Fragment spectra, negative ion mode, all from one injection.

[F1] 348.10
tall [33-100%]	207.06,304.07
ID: Tentatively Ampicillin, CC1(C)SC2C(NC(=O)C(N)c3ccccc3)C(=O)N2C1C(=O)O or a related isomer (C16H19N3O4S, [M-H]-). A better scan would help confirm this. RT = 18.8 min CE 35.
Possible structures for C16H19N3O4S [M-H]- (probability): Ampicillin, CC1(C)SC2C(NC(=O)C(N)c3ccccc3)C(=O)N2C1C(=O)O: 56%; CC1(C)SC2CN(NC(=O)Cc3ccccc3)C(=O)N2C1C(=O)O: 6%; Penicillin T, CC1(C)SC2C(NC(=O)Cc3ccc(N)cc3)C(=O)N2C1C(=O)O: 6%; cephradine, CC1=C(C(=O)O)N2C(=O)C(NC(=O)C(N)C3=CCC=CC3)C2SC1: 4%; other: 28%

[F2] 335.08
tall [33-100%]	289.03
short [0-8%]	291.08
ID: Ion formula probably C16H15O8-. This ion alone may not settle the call. RT = 19.0 min CE 35.

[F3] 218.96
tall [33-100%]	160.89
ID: Ion formula probably C8H5Cl2O3-. A better scan would help confirm this. RT = 18.8 min CE 35.

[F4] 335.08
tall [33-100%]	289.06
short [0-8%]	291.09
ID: Ion formula probably C16H15O8-. This ion alone may not settle the call. RT = 19.0 min CE 35.

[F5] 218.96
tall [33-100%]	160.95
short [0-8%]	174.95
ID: Ion formula probably C8H5Cl2O3-. A better scan would help confirm this. RT = 18.9 min CE 35.

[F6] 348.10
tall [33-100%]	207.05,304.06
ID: Tentatively Ampicillin, CC1(C)SC2C(NC(=O)C(N)c3ccccc3)C(=O)N2C1C(=O)O or a related isomer (C16H19N3O4S, [M-H]-). A better scan would help confirm this. RT = 18.9 min CE 35.
Possible structures for C16H19N3O4S [M-H]- (probability): Ampicillin, CC1(C)SC2C(NC(=O)C(N)c3ccccc3)C(=O)N2C1C(=O)O: 68%; Penicillin T, CC1(C)SC2C(NC(=O)Cc3ccc(N)cc3)C(=O)N2C1C(=O)O: 3%; other: 29%

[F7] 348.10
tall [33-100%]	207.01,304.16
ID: Ion formula probably C16H18N3O4S-. A better scan would help confirm this. RT = 18.9 min CE 35.

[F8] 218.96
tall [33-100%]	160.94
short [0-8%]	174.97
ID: Ion formula probably C8H5Cl2O3-. RT = 18.9 min CE 35.

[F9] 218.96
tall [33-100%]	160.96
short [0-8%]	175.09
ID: Ion formula probably C8H5Cl2O3-. RT = 18.9 min CE 35.

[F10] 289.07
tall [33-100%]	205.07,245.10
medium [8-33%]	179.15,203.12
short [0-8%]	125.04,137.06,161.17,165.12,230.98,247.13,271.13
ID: Ion formula probably C15H13O6-. A better scan would help confirm this. RT = 19.0 min CE 35.

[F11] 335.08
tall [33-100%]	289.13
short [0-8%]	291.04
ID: Ion formula probably C16H15O8-. This ion alone may not settle the call. RT = 19.0 min CE 35.

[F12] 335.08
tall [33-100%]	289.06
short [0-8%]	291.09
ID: Ion formula probably C16H15O8-. This ion alone may not settle the call. RT = 19.0 min CE 35.

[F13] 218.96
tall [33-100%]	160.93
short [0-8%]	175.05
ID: The ion is C8H5Cl2O3-. A better scan would help confirm this. RT = 18.9 min CE 35.

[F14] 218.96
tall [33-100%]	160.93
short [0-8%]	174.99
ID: The ion is C8H5Cl2O3-. A better scan would help confirm this. RT = 18.8 min CE 35.

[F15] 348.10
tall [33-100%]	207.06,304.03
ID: Ion formula probably C16H18N3O4S-. A better scan would help confirm this. RT = 18.8 min CE 35.

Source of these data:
Listed for the study as a whole: Jatropha curcas, blank sample
Instrument: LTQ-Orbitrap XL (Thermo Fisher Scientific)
Sample metadata: isolate: KDRI2022_SE15_JC0002; organism: Jatropha curcas; dev stage: stage 2
Study: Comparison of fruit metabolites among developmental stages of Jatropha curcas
